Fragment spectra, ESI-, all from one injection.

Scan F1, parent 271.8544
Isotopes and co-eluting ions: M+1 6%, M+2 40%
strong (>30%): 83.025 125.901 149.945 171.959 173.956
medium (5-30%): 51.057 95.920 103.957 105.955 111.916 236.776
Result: Reads as inorganic or metal-containing ion. Retention time: 10.8 min. CE 77.

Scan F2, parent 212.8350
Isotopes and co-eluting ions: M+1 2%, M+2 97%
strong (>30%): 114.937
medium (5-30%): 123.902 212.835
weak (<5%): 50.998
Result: Reads as inorganic or metal-containing ion. This scan alone may not settle the call. Retention time: 11.1 min. CE 77.

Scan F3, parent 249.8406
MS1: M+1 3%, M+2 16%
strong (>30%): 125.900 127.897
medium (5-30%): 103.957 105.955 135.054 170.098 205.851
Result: Reads as inorganic or metal-containing ion. Retention time: 11.2 min. CE 77.

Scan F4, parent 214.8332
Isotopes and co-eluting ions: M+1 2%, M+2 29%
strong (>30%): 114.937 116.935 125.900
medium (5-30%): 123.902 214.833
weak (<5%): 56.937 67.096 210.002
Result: Reads as inorganic or metal-containing ion. Retention time: 10.7 min. CE 77.

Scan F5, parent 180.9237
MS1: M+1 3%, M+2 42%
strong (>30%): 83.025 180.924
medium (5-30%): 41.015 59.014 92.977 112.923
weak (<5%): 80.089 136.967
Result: Formula: undetermined. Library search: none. Retention time: 11.0 min. CE 77.

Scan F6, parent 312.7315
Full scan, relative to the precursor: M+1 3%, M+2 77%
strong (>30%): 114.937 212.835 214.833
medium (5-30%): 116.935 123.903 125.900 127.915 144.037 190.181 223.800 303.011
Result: Reads as inorganic or metal-containing ion. Retention time: 10.4 min. CE 77.

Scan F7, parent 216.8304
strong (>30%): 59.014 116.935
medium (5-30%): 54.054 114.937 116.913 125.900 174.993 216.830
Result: Reads as inorganic or metal-containing ion. The spectrum may be mixed. Retention time: 10.7 min. CE 77.

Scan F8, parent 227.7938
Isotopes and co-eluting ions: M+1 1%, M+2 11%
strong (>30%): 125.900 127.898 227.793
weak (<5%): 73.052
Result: Reads as inorganic or metal-containing ion. This scan alone may not settle the call. Retention time: 11.0 min. CE 77.

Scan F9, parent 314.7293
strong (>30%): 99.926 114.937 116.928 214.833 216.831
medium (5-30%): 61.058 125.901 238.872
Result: Reads as inorganic or metal-containing ion. Retention time: 11.4 min. CE 77.

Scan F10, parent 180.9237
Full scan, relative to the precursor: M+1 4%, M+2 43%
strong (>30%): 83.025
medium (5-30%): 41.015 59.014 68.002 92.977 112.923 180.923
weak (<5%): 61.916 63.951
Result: Formula: undetermined. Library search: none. Retention time: 11.4 min. CE 77.

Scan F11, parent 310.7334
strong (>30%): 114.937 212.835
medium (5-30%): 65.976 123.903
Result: Reads as inorganic or metal-containing ion. Retention time: 10.7 min. CE 77.

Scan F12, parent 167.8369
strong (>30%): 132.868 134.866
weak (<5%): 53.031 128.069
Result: Reads as inorganic or metal-containing ion. Retention time: 10.8 min. CE 77.

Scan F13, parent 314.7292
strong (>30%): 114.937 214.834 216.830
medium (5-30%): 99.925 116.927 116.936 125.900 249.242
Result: Reads as inorganic or metal-containing ion. Retention time: 11.0 min. CE 77.

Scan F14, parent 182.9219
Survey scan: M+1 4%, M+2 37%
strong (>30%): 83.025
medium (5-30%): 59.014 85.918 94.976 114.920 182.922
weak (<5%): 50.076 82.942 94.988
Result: Formula: undetermined. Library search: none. Retention time: 11.2 min. CE 77.

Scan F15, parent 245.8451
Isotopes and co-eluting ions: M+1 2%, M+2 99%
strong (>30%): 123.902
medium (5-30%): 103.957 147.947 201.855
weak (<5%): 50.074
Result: Reads as inorganic or metal-containing ion. Retention time: 10.8 min. CE 77.

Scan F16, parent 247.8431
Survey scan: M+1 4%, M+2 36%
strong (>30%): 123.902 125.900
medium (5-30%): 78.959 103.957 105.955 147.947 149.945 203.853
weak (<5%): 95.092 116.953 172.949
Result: Reads as inorganic or metal-containing ion. Retention time: 10.9 min. CE 77.

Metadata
Instrument: Thermo Orbitrap Exploris 240
Sample: run type: blank; material: Bacterial cells
Study: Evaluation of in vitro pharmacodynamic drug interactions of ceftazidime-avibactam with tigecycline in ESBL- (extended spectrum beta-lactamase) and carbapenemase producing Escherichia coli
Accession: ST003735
